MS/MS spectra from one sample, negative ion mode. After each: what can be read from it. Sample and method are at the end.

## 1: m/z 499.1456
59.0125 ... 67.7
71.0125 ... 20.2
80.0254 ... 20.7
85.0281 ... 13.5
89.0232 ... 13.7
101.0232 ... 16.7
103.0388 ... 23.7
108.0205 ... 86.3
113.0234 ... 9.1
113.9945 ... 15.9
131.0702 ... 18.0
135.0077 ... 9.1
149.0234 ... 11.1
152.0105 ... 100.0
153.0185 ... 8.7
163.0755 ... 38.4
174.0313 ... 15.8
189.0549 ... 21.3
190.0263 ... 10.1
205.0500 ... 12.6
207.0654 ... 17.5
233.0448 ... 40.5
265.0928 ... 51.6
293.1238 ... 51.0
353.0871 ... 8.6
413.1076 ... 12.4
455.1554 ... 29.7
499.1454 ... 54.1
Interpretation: Low-mass fragments fit 108.0205 C4H2N3O-, 80.0254 C3H2N3-. No formula scored well. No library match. Energy setting: 27.5.

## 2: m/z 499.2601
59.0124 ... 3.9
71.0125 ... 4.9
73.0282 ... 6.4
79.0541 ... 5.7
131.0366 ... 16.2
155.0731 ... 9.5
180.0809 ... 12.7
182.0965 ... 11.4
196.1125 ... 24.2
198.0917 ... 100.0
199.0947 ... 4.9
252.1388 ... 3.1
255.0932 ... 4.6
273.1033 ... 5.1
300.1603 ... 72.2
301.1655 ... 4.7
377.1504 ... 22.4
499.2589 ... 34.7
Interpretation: Ion formula C31H35N2O4-; adduct and structure open. Energy setting: 27.5.

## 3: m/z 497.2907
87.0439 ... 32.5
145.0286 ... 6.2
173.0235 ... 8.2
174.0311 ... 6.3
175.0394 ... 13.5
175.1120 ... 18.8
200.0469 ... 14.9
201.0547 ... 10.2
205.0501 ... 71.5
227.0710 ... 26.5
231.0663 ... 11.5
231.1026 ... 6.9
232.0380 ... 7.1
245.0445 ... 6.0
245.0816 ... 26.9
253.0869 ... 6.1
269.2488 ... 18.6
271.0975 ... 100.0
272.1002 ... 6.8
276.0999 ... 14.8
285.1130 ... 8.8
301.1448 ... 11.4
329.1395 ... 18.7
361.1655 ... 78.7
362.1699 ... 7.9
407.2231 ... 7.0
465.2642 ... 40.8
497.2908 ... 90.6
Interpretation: Tentative composition C30H41O6-. Estimated probability 0.86. Energy setting: 27.5.
Assigned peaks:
- 175.0394 C10H7O3-
- 205.0501 C11H9O4-
- 227.0710 C14H11O3-
- 231.0663 C13H11O4-
- 231.1026 C14H15O3-
- 245.0816 C14H13O4-
- 253.0869 C16H13O3-
- 269.2488 C17H33O2-
- 271.0975 C16H15O4-
- 276.0999 C15H16O5-•
- 285.1130 C17H17O4-
- 301.1448 C18H21O4- loss of C12H20O2
- 329.1395 C19H21O5- loss of C11H20O
- 361.1655 C20H25O6- loss of C10H16
- 407.2231 C26H31O4- loss of C4H10O2
- 465.2642 C29H37O5- loss of CH4O
- 497.2908 C30H41O6- (precursor)

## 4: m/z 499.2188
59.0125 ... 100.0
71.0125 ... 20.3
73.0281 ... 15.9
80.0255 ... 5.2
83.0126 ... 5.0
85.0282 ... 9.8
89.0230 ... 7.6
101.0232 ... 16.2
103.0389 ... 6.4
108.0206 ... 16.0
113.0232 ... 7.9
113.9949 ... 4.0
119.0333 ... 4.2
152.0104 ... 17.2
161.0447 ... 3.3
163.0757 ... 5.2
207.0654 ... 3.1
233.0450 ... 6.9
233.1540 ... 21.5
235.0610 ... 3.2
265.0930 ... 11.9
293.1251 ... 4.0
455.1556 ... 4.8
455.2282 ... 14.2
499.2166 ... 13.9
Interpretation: Low-mass fragments fit 108.0206 C4H2N3O-, 80.0255 C3H2N3-. No formula scored well. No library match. Energy setting: 27.5.

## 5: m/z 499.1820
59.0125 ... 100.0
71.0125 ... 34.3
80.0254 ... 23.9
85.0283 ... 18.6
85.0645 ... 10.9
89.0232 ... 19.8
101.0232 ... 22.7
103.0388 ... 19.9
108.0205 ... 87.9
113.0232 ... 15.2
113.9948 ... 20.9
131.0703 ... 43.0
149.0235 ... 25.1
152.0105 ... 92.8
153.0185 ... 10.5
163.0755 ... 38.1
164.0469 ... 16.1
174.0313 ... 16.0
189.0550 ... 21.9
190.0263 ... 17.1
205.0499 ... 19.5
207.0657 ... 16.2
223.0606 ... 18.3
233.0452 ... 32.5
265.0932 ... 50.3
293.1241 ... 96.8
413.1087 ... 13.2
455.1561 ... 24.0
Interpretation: Low-mass fragments fit 108.0205 C4H2N3O-, 80.0254 C3H2N3-. No formula scored well. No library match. Energy setting: 27.5.

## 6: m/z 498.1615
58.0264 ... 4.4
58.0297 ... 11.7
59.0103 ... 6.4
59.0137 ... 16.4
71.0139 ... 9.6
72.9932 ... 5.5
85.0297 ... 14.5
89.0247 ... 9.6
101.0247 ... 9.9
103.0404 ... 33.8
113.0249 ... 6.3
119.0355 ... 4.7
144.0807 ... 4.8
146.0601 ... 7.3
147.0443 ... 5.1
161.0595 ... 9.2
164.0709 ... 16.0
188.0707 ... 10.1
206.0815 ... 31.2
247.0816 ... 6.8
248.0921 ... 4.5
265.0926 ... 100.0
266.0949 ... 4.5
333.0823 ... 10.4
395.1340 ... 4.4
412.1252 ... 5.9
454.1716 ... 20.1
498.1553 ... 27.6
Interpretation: Likely metal adduct ion. Estimated probability 0.55. Energy setting: 27.5.

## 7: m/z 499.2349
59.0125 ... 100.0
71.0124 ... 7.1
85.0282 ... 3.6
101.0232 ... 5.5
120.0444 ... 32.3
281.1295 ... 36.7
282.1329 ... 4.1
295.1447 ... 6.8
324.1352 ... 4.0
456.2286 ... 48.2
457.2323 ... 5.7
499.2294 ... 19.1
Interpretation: Tentative composition C29H31N4O4-. Estimated probability 0.61. Energy setting: 27.5.
Assigned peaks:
- 120.0444 C5H4N4-•
- 281.1295 C17H17N2O2-
- 295.1447 C18H19N2O2-
- 324.1352 C18H18N3O3- loss of C11H13NO
- 456.2286 C28H30N3O3- loss of HNCO

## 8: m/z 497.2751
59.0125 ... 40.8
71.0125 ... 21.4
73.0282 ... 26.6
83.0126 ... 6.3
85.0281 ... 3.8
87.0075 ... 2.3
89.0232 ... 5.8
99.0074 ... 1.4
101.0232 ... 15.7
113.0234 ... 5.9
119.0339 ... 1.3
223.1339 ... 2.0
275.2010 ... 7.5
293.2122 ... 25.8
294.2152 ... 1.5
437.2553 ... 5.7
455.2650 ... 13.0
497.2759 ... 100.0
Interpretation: Precursor loses C2H2O to 455.2650, C2H4O2 to 437.2553. No formula scored well. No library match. Energy setting: 27.5.

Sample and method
Species named by the depositors: Citrus trifoliata
MS platform: Q Exactive
Title: Reference metabolome of Citrus trifoliata, several tissues, redundant spectra removed
